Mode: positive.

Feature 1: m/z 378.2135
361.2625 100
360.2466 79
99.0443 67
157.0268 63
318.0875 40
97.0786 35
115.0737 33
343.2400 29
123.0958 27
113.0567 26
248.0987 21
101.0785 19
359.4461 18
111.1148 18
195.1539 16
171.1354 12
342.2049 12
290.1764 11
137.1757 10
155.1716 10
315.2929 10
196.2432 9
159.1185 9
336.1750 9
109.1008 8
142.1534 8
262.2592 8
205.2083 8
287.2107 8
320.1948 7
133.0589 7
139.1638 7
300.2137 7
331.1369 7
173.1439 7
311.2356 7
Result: Small ions: 109.1008 C8H13+, 99.0443 C5H7O2+. tR 10.2 min.

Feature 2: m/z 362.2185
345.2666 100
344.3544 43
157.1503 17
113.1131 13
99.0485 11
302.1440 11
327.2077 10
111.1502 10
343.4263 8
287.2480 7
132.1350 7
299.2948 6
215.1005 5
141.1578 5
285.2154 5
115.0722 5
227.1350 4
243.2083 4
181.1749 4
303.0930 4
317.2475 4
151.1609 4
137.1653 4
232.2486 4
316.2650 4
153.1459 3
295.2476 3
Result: Best ion formula, uncertain: C17H32NO7+. A better scan would help confirm this. Some main peaks are unassigned, so the spectrum may be mixed. tR 10.1 min.

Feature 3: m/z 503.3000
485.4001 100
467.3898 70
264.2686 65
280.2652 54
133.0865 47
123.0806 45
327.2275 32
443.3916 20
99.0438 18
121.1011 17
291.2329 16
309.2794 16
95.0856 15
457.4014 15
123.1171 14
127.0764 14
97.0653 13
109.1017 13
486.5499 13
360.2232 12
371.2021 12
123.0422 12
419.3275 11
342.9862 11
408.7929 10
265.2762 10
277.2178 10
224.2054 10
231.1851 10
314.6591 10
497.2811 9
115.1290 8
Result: Best ion formula, uncertain: C29H43O7+. A better scan would help confirm this. tR 10.2 min.

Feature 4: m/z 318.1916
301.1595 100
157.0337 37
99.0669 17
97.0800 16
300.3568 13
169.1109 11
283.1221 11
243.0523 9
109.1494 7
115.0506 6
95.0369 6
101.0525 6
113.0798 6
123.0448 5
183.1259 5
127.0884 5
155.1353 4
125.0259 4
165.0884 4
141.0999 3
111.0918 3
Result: Best ion formula, uncertain: C15H28NO6+. A better scan would help confirm this. Some main peaks are unassigned, so the spectrum may be mixed. tR 10.3 min.

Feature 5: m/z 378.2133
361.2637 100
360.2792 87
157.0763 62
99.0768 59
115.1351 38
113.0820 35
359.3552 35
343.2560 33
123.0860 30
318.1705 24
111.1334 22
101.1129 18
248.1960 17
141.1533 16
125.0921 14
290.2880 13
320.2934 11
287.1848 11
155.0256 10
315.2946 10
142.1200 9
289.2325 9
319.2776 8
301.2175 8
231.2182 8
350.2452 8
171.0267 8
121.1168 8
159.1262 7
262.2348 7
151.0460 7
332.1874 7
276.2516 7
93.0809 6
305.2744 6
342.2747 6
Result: Small ions: 157.0763 C10H9N2+, 113.0820 C4H9N4+. tR 10.1 min.

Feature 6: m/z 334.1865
215.1287 100 C11H19O4+
97.0647 83 C6H9O+
101.0596 69 C5H9O2+
113.0603 63 C6H9O2+
99.0443 62 C5H7O2+
115.0757 57 C6H11O2+
169.0869 45 C9H13O3+
109.0651 45 C7H9O+
123.0806 25 C8H11O+
95.0860 24 C7H11+
104.1358 21
241.2766 21
185.1615 21
153.0922 20 C9H13O2+
125.0597 20 C7H9O2+
250.9148 20
229.1113 20 C14H15NO2+•
111.0441 19 C6H7O2+
152.1830 17
252.9262 16
210.0094 15
Result: Ion C15H28NO7+, likely [M+NH4]+ of C15H24O7; structure open. A better scan would help confirm this. tR 10.0 min.

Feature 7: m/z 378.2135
99.0440 100 C5H7O2+
97.0650 76 C6H9O+
141.0911 51 C8H13O2+
115.0754 51 C6H11O2+
101.0598 38 C5H9O2+
113.0599 36 C6H9O2+
123.0810 36 C8H11O+
131.0709 32 C6H11O3+
142.0994 31
111.0807 25 C7H11O+
123.1172 24 C9H15+
144.0644 21
188.7894 20
305.9821 19
183.9717 16
223.0783 16
117.8833 16
223.2446 14
230.9442 13
Result: Best ion formula, uncertain: C17H32NO8+. The call may need more than this one scan. tR 10.2 min.

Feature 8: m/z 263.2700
132.1386 100 C7H18NO+
104.9924 15
245.1542 8
245.2270 7
245.1175 5
203.1072 4
217.1591 3
Result: Best ion formula, uncertain: C14H35N2O2+. tR 10.1 min.

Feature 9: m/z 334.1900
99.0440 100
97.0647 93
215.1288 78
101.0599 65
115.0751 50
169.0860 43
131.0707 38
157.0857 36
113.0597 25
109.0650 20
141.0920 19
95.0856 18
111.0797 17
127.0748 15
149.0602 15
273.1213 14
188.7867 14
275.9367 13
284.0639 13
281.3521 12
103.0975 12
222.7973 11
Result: Small ions: 141.0920 C8H13O2+, 131.0707 C6H11O3+, 103.0975 C3H11N4+, 95.0856 C7H11+. tR 10.2 min.

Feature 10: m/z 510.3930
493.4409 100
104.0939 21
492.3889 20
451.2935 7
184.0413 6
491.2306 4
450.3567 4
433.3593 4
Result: Best ion formula, uncertain: C26H57NO6P+. A better scan would help confirm this. Some main peaks are unassigned, so the spectrum may be mixed. tR 10.0 min.

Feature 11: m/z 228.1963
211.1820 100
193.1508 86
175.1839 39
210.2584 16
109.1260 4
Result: Best ion formula, uncertain: C13H26NO2+. A better scan would help confirm this. Some main peaks are unassigned, so the spectrum may be mixed. tR 10.4 min.

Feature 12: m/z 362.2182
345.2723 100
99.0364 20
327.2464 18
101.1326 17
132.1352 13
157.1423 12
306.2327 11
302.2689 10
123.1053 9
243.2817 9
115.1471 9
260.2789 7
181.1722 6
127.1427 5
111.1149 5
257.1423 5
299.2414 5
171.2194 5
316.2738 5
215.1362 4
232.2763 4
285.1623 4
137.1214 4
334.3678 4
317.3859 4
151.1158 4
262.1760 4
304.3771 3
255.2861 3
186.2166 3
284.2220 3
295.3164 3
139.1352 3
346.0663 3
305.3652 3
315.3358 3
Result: Ion formula C17H32NO7+; adduct and structure open. A better scan would help confirm this. Some main peaks are unassigned, so the spectrum may be mixed. tR 10.5 min.

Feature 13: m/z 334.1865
97.0649 100 C6H9O+
215.1279 78 C11H19O4+
99.0440 65 C5H7O2+
101.0596 62 C5H9O2+
169.0864 61 C9H13O3+
115.0751 60 C6H11O2+
131.0703 50 C6H11O3+
113.0601 50 C6H9O2+
157.0861 33 C8H13O3+
241.2708 28
123.0809 28 C8H11O+
95.0858 26 C7H11+
149.0607 25 C9H9O2+
111.0807 23 C7H11O+
109.0647 23 C7H9O+
127.0749 23 C7H11O2+
316.1916 22
162.8294 16
273.7283 15
94.1248 15
218.7557 14
154.9972 14
97.1323 13
230.8962 13
Result: Best ion formula, uncertain: C15H28NO7+. The call may need more than this one scan. tR 10.4 min.

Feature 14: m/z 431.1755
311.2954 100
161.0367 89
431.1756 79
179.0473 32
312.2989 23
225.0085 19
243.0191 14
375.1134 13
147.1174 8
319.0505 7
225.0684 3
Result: Best ion formula, uncertain: C20H33O6P2+. tR 10.1 min.

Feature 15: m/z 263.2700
132.1386 100 C7H18NO+
104.9924 14
245.2269 7
245.1545 6
245.1177 4
217.1596 3
123.0808 3
109.1014 3
Result: Best ion formula, uncertain: C14H35N2O2+. tR 10.3 min.

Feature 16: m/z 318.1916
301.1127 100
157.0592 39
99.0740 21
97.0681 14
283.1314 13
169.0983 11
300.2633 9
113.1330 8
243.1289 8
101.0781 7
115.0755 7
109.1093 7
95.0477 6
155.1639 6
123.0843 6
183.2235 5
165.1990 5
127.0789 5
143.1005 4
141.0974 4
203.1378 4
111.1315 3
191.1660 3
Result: Ion formula C15H28NO6+; adduct and structure open. A better scan would help confirm this. Some main peaks are unassigned, so the spectrum may be mixed. tR 9.9 min.

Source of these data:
Mass spectrometer: LTQ Velos ETD
This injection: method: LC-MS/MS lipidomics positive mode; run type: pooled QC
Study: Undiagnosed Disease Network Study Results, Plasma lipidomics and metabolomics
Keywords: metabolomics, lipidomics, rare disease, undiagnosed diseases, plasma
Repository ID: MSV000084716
